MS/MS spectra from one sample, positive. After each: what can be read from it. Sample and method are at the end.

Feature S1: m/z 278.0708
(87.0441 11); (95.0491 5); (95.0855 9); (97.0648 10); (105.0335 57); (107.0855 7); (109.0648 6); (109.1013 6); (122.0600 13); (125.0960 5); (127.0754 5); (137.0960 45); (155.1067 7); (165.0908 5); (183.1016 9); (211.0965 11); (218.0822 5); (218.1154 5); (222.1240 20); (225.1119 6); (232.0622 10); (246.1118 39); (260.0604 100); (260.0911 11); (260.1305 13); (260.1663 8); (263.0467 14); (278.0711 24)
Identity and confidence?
Neutral losses: H2O to 260.0604. Small ions: 155.1067 C9H15O2+, 137.0960 C9H13O+, 125.0960 C8H13O+, 122.0600 C7H8NO+, 109.1013 C8H13+, 109.0648 C7H9O+, 107.0855 C8H11+, 97.0648 C6H9O+, 95.0855 C7H11+, 95.0491 C6H7O+, 87.0441 C4H7O2+. Formula candidates: C12H18Cl2NO2+ 0.11. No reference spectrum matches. Eluted at 4.0 min.

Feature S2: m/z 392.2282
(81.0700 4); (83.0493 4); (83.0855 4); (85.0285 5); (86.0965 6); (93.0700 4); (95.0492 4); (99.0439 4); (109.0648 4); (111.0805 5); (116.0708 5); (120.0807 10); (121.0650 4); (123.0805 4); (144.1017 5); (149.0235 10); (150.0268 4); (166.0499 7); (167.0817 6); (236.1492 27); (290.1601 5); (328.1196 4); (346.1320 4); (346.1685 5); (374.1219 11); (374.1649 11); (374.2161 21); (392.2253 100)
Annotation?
Small ions: 167.0817 C8H11N2O2+, 144.1017 C7H14NO2+, 121.0650 C8H9O+, 120.0807 C8H10N+, 116.0708 C5H10NO2+, 111.0805 C7H11O+, 109.0648 C7H9O+, 99.0439 C5H7O2+, 95.0492 C6H7O+, 93.0700 C7H9+, 86.0965 C5H12N+, 85.0285 C4H5O2+, 83.0855 C6H11+, 83.0493 C5H7O+, 81.0700 C6H9+. Formula: undetermined. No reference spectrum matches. Eluted at 4.0 min.

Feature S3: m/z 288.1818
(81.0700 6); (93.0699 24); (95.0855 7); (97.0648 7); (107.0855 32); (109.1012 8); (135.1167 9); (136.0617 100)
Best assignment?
Formula candidates: C15H22N5O+ 0.80. Top candidate: [M+H]+ of C15H21N5O. Under C15H22N5O+: fragment formulas: 136.0617 C5H6N5+, 135.1167 C10H15+, 109.1012 C8H13+, 107.0855 C8H11+, 97.0648 C6H9O+, 95.0855 C7H11+, 93.0699 C7H9+, 81.0700 C6H9+. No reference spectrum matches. Eluted at 4.0 min.

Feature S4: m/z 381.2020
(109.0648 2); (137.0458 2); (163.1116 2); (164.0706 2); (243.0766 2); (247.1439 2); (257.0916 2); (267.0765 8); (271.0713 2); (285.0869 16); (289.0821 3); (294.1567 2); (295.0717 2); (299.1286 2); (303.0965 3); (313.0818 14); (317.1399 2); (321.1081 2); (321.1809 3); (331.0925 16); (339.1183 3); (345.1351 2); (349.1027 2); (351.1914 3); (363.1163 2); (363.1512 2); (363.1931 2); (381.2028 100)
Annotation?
Neutral losses: CH2O to 351.1914, C2H4O2 to 321.1809. Small ions: 163.1116 C11H15O+, 137.0458 C5H5N4O+, 109.0648 C7H9O+. Formula: undetermined. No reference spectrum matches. Eluted at 4.0 min.

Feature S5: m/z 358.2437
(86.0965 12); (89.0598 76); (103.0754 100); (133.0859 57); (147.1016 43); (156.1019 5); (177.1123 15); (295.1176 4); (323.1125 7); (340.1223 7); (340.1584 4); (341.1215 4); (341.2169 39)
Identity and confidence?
Likely COCCOCCOCCOCCOCCOCCOCCO (C15H32O8, [M+NH4]+). Likely class: Organooxygen compounds. Eluted at 4.0 min.
Peak assignments: 341.2169: C15H33O8+ (NH3 lost); 177.1123: C8H17O4+; 156.1019: C8H14NO2+; 147.1016: C7H15O3+; 103.0754: C5H11O2+; 89.0598: C4H9O2+
Candidates for C15H32O8 [M+NH4]+, with the chance of each: 74% COCCOCCOCCOCCOCCOCCOCCO; 26% none of these

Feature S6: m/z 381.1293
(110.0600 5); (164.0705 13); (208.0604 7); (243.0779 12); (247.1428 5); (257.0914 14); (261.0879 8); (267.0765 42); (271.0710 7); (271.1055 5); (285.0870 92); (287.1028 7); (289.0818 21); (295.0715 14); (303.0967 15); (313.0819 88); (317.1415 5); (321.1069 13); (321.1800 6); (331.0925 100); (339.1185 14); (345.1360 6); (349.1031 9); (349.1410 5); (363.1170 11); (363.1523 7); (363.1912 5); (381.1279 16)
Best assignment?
C17H21N2O8+; most likely C17H20N2O8 as [M+H]+. No structure assigned. Eluted at 4.0 min.
Peak assignments: 381.1279: precursor; 349.1031: C16H17N2O7+ (CH4O lost); 339.1185: C15H19N2O7+ (C2H2O lost); 331.0925: C16H15N2O6+ (CH6O2 lost); 321.1069: C15H17N2O6+ (C2H4O2 lost); 313.0819: C16H13N2O5+ (CH8O3 lost); 303.0967: C15H15N2O5+ (C2H6O3 lost); 295.0715: C16H11N2O4+ (CH10O4 lost); 289.0818: C14H13N2O5+ (C3H8O3 lost); 287.1028: C15H15N2O4+ (C2H6O4 lost); 285.0870: C15H13N2O4+ (C2H8O4 lost); 271.0710: C14H11N2O4+; 267.0765: C15H11N2O3+; 261.0879: C13H13N2O4+; 257.0914: C14H13N2O3+; 208.0604: C10H10NO4+; 164.0705: C9H10NO2+; 110.0600: C6H8NO+

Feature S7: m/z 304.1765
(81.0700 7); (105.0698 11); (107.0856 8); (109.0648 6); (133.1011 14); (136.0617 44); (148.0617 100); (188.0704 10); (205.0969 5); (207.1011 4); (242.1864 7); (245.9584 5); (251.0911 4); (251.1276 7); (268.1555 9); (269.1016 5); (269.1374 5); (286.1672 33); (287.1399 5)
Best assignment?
Ion formula probably C14H26NO6+. The call may need more than this one scan. Eluted at 4.0 min.

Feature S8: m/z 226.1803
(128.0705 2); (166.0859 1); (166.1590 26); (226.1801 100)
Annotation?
Ion formula probably C13H24NO2+. Eluted at 4.0 min.
Peak assignments: 226.1801: precursor; 166.1590: C11H20N+ (C2H4O2 lost); 128.0705: C6H10NO2+ (C7H14 lost)

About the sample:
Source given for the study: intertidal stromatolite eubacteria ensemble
Instrument: Q Exactive
Run details: method: C18 reverse phase, positive ESI, Q Exactive; material: pool water (dissolved organic matter); setting: stromatolite barrage pool; site: S7
Project: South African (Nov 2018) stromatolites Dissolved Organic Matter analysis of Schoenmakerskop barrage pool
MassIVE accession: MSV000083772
